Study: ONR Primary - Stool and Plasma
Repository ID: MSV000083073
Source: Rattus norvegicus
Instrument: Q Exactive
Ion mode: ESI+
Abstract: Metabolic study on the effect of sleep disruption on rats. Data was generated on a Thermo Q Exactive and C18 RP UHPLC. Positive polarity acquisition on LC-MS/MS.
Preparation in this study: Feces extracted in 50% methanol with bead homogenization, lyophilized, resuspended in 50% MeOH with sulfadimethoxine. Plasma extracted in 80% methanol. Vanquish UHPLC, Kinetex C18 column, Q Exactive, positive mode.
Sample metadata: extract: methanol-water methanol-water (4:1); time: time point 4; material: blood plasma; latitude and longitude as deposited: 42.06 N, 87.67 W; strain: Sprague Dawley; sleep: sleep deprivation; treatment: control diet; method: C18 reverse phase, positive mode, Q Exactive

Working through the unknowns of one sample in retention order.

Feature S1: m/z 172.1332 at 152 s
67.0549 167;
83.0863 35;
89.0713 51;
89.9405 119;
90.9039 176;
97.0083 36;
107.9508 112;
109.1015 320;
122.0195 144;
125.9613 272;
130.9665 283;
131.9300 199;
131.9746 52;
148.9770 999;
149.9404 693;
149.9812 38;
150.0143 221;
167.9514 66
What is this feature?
Best ion formula, uncertain: C9H18NO2+. Some main peaks are unassigned, so the spectrum may be mixed.

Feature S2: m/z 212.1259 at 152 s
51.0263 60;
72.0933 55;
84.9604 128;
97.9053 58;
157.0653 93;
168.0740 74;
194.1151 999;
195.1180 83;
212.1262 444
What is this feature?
Tentative formulas, best first: C9H19NNaO3+, score 0.10. Neutral losses: H2O to 194.1151.

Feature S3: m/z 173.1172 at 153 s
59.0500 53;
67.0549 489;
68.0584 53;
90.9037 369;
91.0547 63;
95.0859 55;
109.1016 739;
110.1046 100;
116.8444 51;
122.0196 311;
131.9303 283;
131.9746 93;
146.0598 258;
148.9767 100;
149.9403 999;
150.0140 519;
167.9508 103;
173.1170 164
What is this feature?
Likely formula C9H16O3 ([M+H]+, ion C9H17O3+). Some main peaks are unassigned, so the spectrum may be mixed.
